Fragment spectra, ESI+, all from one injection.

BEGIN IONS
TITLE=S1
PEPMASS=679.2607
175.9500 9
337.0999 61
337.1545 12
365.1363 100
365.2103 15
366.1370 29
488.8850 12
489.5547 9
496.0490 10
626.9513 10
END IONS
Tentatively CC1(C)SC(CNC(=O)C(N)c2ccc(O)cc2)NC1C(=O)O (C15H21N3O4S, [2M+H]+). Another ion of the same compound would help confirm this. RT = 54 s

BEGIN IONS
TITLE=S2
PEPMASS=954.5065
126.1288 6 C8H16N+
237.0831 7
414.3309 8
519.2712 6
524.0808 6
553.6393 6
736.5593 6
786.3210 6 C36H52NO18+
910.5062 10 C47H76NO16+ (loss of CO2)
954.5056 100 C48H76NO18+ (precursor)
END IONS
Ion C48H76NO18+, likely [M+H]+ of C48H75NO18; structure open. Class: Steroids and steroid derivatives. This scan alone may not settle the call. RT = 216 s

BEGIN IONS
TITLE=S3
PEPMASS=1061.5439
217.0357 8 C8H9O7+
301.0939 20 C13H17O8+
302.1014 10
415.1180 9
416.1347 8
425.3740 9
477.1254 53
478.1266 22
1059.0728 9
1061.5405 100 C53H82NaO20+ (precursor)
END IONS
Tentative composition C53H82NaO20+. This scan alone may not settle the call. RT = 300 s.
Possible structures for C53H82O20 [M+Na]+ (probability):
- 3-Rha(1-2)Ara(1-2)GluA-22-DDMP Soyasaponenol B (NMR), CC1=C(O)C(=O)CC(OC2CC(C)(C)CC3C4=CCC5C6(C)CCC(OC7OC(C(=O)O)C(O)C(O)C7OC7OCC(O)C(O)C7OC7OC(C)C(O)C(O)C7O)C(C)(CO)C6CCC5(C)C4(C)CCC23C)O1 (0.16)
- not listed (0.84)

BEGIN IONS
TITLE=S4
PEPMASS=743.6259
160.9675 4
323.2577 100
324.2617 21
325.2451 4
339.2235 16
364.2844 6
375.2479 5 C21H36NaO4+
440.3050 4
639.4880 9
640.4809 7
END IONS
Tentative composition C45H84NaO6+. Another ion of the same compound would help confirm this. RT = 382 s

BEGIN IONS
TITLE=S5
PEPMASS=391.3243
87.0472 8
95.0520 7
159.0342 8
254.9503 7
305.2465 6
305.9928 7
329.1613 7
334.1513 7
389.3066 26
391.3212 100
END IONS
Unassigned. RT = 460 s

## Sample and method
Organism or sample type: Homo sapiens
MS platform: impact
Extract: ethanol-water (9:1)
Time: day 6
Clinical group: healthy
Method: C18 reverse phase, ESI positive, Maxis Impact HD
Material: feces
Title: Malawi Legume Study
